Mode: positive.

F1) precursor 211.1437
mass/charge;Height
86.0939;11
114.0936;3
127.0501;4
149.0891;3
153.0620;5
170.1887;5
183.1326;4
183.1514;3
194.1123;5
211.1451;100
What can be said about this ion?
Likely formula C11H18N2O2 ([M+H]+, ion C11H19N2O2+). It comes off at 501 s.

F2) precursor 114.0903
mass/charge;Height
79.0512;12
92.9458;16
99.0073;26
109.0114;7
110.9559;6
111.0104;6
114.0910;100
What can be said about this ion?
Tentative composition C6H12NO+. It comes off at 510 s.

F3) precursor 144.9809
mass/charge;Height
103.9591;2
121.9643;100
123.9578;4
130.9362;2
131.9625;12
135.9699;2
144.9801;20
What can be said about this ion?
Reads as inorganic or metal-containing ion. Estimated probability 0.80. It comes off at 570 s.

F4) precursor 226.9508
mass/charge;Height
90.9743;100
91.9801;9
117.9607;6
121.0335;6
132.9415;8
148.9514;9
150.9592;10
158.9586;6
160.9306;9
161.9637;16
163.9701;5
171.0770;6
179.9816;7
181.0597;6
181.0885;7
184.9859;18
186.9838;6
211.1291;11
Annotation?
Tentative composition C5H7O4S3+. A better scan would help confirm this. Much of the strong signal is not assigned to this ion. It comes off at 594 s.

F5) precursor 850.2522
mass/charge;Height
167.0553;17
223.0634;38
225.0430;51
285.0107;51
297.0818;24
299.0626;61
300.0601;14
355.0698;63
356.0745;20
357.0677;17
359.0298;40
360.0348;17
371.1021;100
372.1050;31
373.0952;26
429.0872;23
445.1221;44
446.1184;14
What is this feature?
Reads as siloxane background ion. Estimated probability 0.95. It comes off at 531 s.

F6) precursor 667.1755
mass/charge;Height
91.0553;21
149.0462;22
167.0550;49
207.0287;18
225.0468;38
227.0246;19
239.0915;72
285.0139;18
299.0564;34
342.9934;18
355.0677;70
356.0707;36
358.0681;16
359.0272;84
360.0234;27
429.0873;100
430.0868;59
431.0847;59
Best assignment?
Reads as siloxane background ion. A better scan would help confirm this. Estimated probability 0.93. It comes off at 475 s.

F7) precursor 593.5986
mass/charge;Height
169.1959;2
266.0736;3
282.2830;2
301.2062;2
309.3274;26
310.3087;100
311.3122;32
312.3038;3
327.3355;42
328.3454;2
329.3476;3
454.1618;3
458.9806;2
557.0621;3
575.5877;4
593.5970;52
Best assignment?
[M+H]+ of C38H76N2O2; probably CCCCCCCCCCCCCCCCCC(=O)NCCNC(=O)CCCCCCCCCCCCCCCCC or a near isomer. Class: Fatty Acyls. Estimated probability 0.74. It comes off at 582 s.
Assigned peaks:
- 309.3274: C20H41N2+
- 310.3087: C20H40NO+
- 327.3355: C20H43N2O+
- 593.5970: C38H77N2O2+ (precursor)
Candidates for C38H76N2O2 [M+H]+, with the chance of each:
- CCCCCCCCCCCCCCCCCC(=O)NCCNC(=O)CCCCCCCCCCCCCCCCC: 0.74
- something else: 0.26

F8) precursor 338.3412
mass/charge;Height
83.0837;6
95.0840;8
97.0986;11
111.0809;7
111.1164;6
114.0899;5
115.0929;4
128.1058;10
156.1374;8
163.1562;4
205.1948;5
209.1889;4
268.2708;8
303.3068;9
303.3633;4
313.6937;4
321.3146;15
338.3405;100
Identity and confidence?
Likely the lipid FA 22:1 amide (C22H43NO, [M+H]+). It comes off at 466 s.

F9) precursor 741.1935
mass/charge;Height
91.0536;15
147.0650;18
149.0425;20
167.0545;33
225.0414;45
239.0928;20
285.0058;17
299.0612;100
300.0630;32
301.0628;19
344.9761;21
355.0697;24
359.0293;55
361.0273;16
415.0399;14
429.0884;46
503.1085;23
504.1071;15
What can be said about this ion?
Reads as siloxane background ion. Estimated probability 0.95. It comes off at 505 s.

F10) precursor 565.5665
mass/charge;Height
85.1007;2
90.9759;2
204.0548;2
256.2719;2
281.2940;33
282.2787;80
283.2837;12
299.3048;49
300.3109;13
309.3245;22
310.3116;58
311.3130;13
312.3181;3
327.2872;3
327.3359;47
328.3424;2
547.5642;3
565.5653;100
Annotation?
[M+H]+ of C36H72N2O2; probably N-[2-(hexadecanoylamino)ethyl]octadecanamide, CCCCCCCCCCCCCCCCCC(=O)NCCNC(=O)CCCCCCCCCCCCCCC or a near isomer. Estimated probability 0.72. It comes off at 566 s.
Assigned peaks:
- 281.2940: C18H37N2+
- 282.2787: C18H36NO+
- 299.3048: C18H39N2O+
- 309.3245: C20H41N2+
- 310.3116: C20H40NO+
- 327.3359: C20H43N2O+
- 565.5653: C36H73N2O2+ (precursor)
Candidates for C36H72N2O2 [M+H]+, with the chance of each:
- N-[2-(hexadecanoylamino)ethyl]octadecanamide, CCCCCCCCCCCCCCCCCC(=O)NCCNC(=O)CCCCCCCCCCCCCCC: 0.72
- something else: 0.28

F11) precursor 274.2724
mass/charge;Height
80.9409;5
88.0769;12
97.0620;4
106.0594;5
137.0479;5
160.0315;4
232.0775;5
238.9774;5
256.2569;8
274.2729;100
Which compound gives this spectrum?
Tentative composition C16H36NO2+. A better scan would help confirm this. It comes off at 552 s.

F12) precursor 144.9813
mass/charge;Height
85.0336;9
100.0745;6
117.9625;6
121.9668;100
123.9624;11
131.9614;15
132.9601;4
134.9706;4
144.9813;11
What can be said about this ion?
Reads as inorganic or metal-containing ion. Estimated probability 0.80. It comes off at 497 s.

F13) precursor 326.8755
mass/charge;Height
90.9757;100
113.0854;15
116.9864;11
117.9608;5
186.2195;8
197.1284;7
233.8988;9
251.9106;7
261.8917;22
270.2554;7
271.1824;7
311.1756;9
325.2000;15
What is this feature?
Probably not a sample metabolite as such: salt cluster ion, C2H6O6Cl2Na4K+. A better scan would help confirm this. Estimated probability 0.95. It comes off at 592 s.

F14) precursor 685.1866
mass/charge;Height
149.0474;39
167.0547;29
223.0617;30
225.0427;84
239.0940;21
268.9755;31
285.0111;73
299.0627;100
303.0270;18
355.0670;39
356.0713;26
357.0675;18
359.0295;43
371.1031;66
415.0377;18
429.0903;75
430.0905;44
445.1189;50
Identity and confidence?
Reads as siloxane background ion. Estimated probability 0.95. It comes off at 475 s.

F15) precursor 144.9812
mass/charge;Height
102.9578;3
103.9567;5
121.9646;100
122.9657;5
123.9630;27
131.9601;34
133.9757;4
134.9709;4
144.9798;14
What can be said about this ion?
Reads as inorganic or metal-containing ion. Estimated probability 0.80. It comes off at 536 s.

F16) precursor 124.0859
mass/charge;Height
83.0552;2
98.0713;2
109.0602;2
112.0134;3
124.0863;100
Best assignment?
Ion formula C6H10N3+; adduct and structure open. A better scan would help confirm this. It comes off at 543 s.

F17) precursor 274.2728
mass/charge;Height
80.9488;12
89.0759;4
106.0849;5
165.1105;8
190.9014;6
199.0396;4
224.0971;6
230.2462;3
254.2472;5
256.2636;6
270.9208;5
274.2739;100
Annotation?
Ion formula C16H36NO2+; adduct and structure open. A better scan would help confirm this. It comes off at 584 s.

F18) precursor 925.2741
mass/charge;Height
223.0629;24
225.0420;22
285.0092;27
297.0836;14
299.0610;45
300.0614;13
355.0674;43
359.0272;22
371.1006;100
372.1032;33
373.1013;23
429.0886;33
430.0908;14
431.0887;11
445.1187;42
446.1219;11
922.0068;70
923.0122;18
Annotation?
Reads as siloxane background ion. Estimated probability 0.95. It comes off at 556 s.

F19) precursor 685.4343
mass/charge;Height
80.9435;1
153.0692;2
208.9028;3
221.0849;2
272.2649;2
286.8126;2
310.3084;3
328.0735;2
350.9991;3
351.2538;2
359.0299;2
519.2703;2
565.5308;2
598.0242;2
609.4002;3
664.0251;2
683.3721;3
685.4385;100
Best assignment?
Ion formula C42H63NaO4P+; adduct and structure open. Another ion of the same compound would help confirm this. It comes off at 571 s.

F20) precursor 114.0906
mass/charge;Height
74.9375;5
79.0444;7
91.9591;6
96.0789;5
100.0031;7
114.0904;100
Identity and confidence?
Tentative composition C6H12NO+. A better scan would help confirm this. It comes off at 540 s.

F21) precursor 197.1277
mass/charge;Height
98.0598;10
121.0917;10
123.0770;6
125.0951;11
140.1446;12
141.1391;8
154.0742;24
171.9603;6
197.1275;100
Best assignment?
Likely formula C10H16N2O2 ([M+H]+, ion C10H17N2O2+). A better scan would help confirm this. Estimated probability 0.72. It comes off at 454 s.
Assigned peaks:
- 98.0598: C5H8NO+ (C5H9NO lost)
- 125.0951: C8H13O+ (C2H4N2O lost)
- 141.1391: C8H17N2+ (C2O2 lost)
- 154.0742: C7H10N2O2+•
- 197.1275: C10H17N2O2+ (precursor)

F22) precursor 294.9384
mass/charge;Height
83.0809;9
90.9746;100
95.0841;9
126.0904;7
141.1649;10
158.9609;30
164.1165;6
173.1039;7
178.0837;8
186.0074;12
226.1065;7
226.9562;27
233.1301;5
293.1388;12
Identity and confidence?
Probably not a sample metabolite as such: salt cluster ion, C4O4F6Na3+. Estimated probability 0.97. It comes off at 597 s.

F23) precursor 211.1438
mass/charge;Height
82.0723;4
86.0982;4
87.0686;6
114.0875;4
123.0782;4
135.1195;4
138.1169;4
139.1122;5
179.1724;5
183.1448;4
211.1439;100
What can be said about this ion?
Tentatively Cyclo(proline-leucine), CC(C)CC1NC(=O)C2CCCN2C1=O or a related isomer (C11H18N2O2, [M+H]+). It comes off at 533 s.

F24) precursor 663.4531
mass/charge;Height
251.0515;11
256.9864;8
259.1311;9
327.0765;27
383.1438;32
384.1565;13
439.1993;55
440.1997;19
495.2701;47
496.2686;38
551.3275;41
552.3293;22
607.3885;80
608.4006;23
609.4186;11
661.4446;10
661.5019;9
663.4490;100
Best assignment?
Likely formula C42H63O4P ([M+H]+, ion C42H64O4P+). Class: Organic phosphoric acids and derivatives. Estimated probability 0.82. It comes off at 574 s.
Assigned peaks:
- 327.0765: C18H16O4P+
- 439.1993: C26H32O4P+
- 496.2686: C30H41O4P+•
- 551.3275: C34H48O4P+
- 607.3885: C38H56O4P+ (C4H8 lost)
- 608.4006: C38H57O4P+•
- 663.4490: C42H64O4P+ (precursor)
Candidates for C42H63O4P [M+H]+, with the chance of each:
- Tris(2,4-di-tert-butylphenyl)phosphate, CC(C)(C)c1ccc(OP(=O)(Oc2ccc(C(C)(C)C)cc2C(C)(C)C)Oc2ccc(C(C)(C)C)cc2C(C)(C)C)c(C(C)(C)C)c1: 0.43
- tris(2,6-ditert-butylphenyl) phosphate, CC(C)(C)c1cccc(C(C)(C)C)c1OP(=O)(Oc1c(C(C)(C)C)cccc1C(C)(C)C)Oc1c(C(C)(C)C)cccc1C(C)(C)C: 0.04
- tris(2,5-ditert-butylphenyl) phosphate, CC(C)(C)c1ccc(C(C)(C)C)c(OP(=O)(Oc2cc(C(C)(C)C)ccc2C(C)(C)C)Oc2cc(C(C)(C)C)ccc2C(C)(C)C)c1: 0.03
- something else: 0.50

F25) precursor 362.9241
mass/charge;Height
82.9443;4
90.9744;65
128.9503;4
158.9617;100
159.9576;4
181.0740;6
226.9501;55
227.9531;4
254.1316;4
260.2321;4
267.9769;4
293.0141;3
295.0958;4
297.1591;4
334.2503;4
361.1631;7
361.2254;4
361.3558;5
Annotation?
Reads as inorganic or metal-containing ion. Estimated probability 0.80. It comes off at 597 s.

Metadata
Study organism: Homo sapiens
Instrument: maXis
Preparation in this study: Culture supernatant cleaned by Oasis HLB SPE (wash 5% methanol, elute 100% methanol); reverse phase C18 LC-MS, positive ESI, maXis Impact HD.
Medium: reinforced clostridial medium
Extract: SPE, 100% methanol elution
Material: culture supernatant
Method: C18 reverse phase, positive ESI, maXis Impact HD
Strain: Catabacter hongkongensis AB8 9
Setting: anaerobic
Dataset: HMP cultures full set
Keywords: bacteria, cultures, gut
